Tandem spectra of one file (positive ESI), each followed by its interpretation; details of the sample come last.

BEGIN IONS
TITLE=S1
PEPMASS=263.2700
104.992 7
109.101 2
128.953 3
132.138 100 C7H18NO+
146.153 3
164.920 5
206.189 2
222.949 3
245.224 2
END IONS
Tentative composition C14H35N2O2+. tR 35.9 min.

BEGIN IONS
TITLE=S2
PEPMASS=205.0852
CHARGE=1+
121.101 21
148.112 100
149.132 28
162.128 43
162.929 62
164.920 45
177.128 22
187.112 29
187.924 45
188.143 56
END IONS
Tentative composition C12H13O3+. This spectrum alone may not be enough to confirm it. tR 36.0 min.

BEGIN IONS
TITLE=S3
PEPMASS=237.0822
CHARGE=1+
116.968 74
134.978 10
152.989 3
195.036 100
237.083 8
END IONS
Probably not a sample metabolite as such: calcium adduct ion, CaC8H21O3S+. tR 36.0 min.

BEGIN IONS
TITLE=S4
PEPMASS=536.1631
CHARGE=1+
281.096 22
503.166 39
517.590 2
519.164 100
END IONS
Likely siloxane background ion. This scan alone may not settle the call. tR 36.1 min.

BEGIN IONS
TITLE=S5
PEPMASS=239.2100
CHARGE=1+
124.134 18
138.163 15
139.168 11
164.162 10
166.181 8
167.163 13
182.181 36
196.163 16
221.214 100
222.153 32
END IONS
Composition C14H27N2O+; not identified further. This scan alone may not settle the call. Much of the strong signal is not assigned to this ion. tR 36.1 min.

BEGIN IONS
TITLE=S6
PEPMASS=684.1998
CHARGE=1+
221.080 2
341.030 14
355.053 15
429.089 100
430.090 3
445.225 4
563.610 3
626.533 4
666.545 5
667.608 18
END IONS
Likely siloxane background ion. This scan alone may not settle the call. tR 36.2 min.

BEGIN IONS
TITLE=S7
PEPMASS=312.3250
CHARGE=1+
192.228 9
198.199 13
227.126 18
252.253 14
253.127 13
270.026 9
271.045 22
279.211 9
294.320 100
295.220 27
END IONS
Tentative composition C20H42NO+. tR 36.2 min.

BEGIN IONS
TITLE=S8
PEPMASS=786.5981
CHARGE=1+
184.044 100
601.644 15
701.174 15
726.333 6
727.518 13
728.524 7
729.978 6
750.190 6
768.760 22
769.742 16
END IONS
Tentative composition C44H85NO8P+. tR 36.2 min.

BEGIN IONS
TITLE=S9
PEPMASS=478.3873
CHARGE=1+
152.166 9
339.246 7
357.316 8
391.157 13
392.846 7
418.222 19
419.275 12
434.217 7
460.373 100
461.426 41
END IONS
Tentative composition C29H52NO4+. tR 36.4 min.

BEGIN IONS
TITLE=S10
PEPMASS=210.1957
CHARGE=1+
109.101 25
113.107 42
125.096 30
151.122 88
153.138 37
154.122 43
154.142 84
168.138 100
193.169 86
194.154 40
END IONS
Composition C12H24N3+; not identified further. This scan alone may not settle the call. tR 36.4 min.

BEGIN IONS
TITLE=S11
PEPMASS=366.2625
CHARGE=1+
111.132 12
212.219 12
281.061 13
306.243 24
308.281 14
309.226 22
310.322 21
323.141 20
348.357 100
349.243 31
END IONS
Tentative composition C21H36NO4+. Much of the strong signal is not assigned to this ion. tR 36.5 min.

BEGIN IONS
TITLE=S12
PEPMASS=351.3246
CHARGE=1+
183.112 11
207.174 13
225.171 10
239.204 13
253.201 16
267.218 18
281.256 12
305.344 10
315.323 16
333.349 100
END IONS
Composition C23H43O2+; not identified further. This scan alone may not settle the call. Much of the strong signal is not assigned to this ion. tR 36.6 min.

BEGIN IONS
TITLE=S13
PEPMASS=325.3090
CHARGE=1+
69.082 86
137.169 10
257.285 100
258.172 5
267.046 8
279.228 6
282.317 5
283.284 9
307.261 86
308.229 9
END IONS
Tentative composition C21H41O2+. This scan alone may not settle the call. Much of the strong signal is not assigned to this ion. tR 36.6 min.

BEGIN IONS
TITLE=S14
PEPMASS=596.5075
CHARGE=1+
97.101 13 C7H13+
100.929 4
108.045 6
111.116 6 C8H15+
117.091 8 C6H13O2+
133.085 100
164.920 6
177.112 22
181.850 4
525.954 4
END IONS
[M+NH4]+ of C32H66O8; a weak lead is CCCCCCCCCCCCCCCCCCOCCOCCOCCOCCOCCOCCOCCO or something close to it. Likely class: Organooxygen compounds. tR 36.6 min.
Chance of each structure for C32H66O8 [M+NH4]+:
65% CCCCCCCCCCCCCCCCCCOCCOCCOCCOCCOCCOCCOCCO
35% not listed

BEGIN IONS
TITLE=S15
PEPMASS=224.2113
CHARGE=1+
125.107 67 C7H13N2+ (C6H13N lost)
164.107 31
164.143 80 C11H18N+ (C2H8N2 lost)
165.054 95
165.138 40 C10H17N2+ (C3H9N lost)
167.154 100 C10H19N2+ (C3H7N lost)
181.169 28 C11H21N2+ (C2H5N lost)
182.153 90
206.117 34
207.185 40 C13H23N2+ (NH3 lost)
END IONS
Tentative composition C13H26N3+. This spectrum alone may not be enough to confirm it. tR 36.9 min.

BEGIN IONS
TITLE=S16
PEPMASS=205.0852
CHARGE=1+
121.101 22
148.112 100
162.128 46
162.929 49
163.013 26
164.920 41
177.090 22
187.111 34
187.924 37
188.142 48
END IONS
Tentative composition C12H13O3+. This spectrum alone may not be enough to confirm it. tR 37.1 min.

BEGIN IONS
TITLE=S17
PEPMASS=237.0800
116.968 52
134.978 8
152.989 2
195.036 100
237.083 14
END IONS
Probably not a sample metabolite as such: calcium adduct ion, CaC8H21O3S+. tR 37.1 min.

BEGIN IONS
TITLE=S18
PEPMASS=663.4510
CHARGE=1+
327.077 3
383.139 28 C22H24O4P+
439.202 100 C26H32O4P+
495.264 63 C30H40O4P+
551.327 16 C34H48O4P+
END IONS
[M+H]+ of C42H63O4P; probably Tris(2,4-di-tert-butylphenyl)phosphate, CC(C)(C)c1ccc(OP(=O)(Oc2ccc(C(C)(C)C)cc2C(C)(C)C)Oc2ccc(C(C)(C)C)cc2C(C)(C)C)c(C(C)(C)C)c1 or a near isomer. Likely class: Organic phosphoric acids and derivatives. tR 37.3 min.
Chance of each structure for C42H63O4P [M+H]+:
43% Tris(2,4-di-tert-butylphenyl)phosphate, CC(C)(C)c1ccc(OP(=O)(Oc2ccc(C(C)(C)C)cc2C(C)(C)C)Oc2ccc(C(C)(C)C)cc2C(C)(C)C)c(C(C)(C)C)c1
3% tris(3,5-ditert-butylphenyl) phosphate, CC(C)(C)c1cc(OP(=O)(Oc2cc(C(C)(C)C)cc(C(C)(C)C)c2)Oc2cc(C(C)(C)C)cc(C(C)(C)C)c2)cc(C(C)(C)C)c1
54% not listed

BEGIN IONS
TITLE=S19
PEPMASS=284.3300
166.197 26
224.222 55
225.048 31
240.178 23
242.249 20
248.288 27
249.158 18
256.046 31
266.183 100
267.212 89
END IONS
Tentative composition C19H42N+. Much of the strong signal is not assigned to this ion. tR 37.4 min.

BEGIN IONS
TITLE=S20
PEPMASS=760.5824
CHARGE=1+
184.049 100
281.051 8
283.090 6
431.278 5
504.279 10
505.267 13
575.683 5
675.312 8
742.546 12 C42H79O8P+•
743.578 11
END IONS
Tentative composition C42H83NO8P+. Likely class: Glycerophospholipids. tR 37.5 min.

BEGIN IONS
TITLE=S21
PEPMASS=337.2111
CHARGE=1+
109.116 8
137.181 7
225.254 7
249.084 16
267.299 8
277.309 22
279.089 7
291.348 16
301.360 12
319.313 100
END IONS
Tentative composition C18H29N2O4+. Much of the strong signal is not assigned to this ion. tR 37.8 min.

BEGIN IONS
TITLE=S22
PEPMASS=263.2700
104.992 5
128.953 3
132.138 100 C7H18NO+
164.920 5
206.189 2
END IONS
Tentative composition C14H35N2O2+. tR 37.9 min.

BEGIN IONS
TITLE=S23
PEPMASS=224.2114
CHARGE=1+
125.107 59 C7H13N2+ (C6H13N lost)
164.107 27
164.143 78 C11H18N+ (C2H8N2 lost)
165.054 100
165.138 28 C10H17N2+ (C3H9N lost)
167.153 82 C10H19N2+ (C3H7N lost)
181.169 29 C11H21N2+ (C2H5N lost)
182.153 95
206.117 29
207.185 34 C13H23N2+ (NH3 lost)
END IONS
Likely formula C13H25N3 ([M+H]+, ion C13H26N3+). tR 38.0 min.
Chance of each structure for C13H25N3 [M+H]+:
11% CC(C)C1N2CC3(C)CN1CC(C)(C2)C3N
89% not listed

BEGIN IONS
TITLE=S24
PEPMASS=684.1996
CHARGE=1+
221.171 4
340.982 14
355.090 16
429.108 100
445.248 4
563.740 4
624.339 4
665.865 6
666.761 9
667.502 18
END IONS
Likely siloxane background ion. This scan alone may not settle the call. tR 38.0 min.

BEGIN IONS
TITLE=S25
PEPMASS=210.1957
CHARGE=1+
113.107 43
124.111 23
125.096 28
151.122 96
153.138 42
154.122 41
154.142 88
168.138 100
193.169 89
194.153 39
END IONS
Composition C12H24N3+; not identified further. This scan alone may not settle the call. tR 38.1 min.

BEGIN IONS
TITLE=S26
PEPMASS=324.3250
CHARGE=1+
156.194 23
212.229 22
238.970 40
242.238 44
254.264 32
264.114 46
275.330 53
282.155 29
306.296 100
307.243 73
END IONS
Tentative composition C21H42NO+. This scan alone may not settle the call. Much of the strong signal is not assigned to this ion. tR 38.2 min.

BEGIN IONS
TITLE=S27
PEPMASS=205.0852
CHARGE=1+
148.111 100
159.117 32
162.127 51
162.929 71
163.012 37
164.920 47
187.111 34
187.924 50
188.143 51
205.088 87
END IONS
Tentative composition C12H13O3+. This spectrum alone may not be enough to confirm it. tR 38.3 min.

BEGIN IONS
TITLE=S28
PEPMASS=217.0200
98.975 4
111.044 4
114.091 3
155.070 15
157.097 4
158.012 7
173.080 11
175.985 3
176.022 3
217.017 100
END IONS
No annotation. tR 38.5 min.

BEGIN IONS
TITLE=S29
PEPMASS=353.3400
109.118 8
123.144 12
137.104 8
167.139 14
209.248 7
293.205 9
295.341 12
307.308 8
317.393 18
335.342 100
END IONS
Composition C23H45O2+; not identified further. This scan alone may not settle the call. Much of the strong signal is not assigned to this ion. tR 38.7 min.

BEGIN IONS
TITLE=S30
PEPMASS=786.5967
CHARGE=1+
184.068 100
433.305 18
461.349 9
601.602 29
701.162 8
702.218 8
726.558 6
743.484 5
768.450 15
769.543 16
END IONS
Tentative composition C44H85NO8P+. Much of the strong signal is not assigned to this ion. tR 38.7 min.

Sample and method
Species: Homo sapiens
Acquired on: LTQ Orbitrap Velos
Study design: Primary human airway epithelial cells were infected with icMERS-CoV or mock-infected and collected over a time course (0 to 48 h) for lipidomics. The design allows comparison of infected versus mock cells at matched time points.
Material: primary human airway epithelial cells
Time: 12 h
Extract: MPLEx chloroform/methanol, organic phase
Treatment: mock infection
Method: lipidomics, positive mode, LTQ Orbitrap Velos, HSS T3 column
Study: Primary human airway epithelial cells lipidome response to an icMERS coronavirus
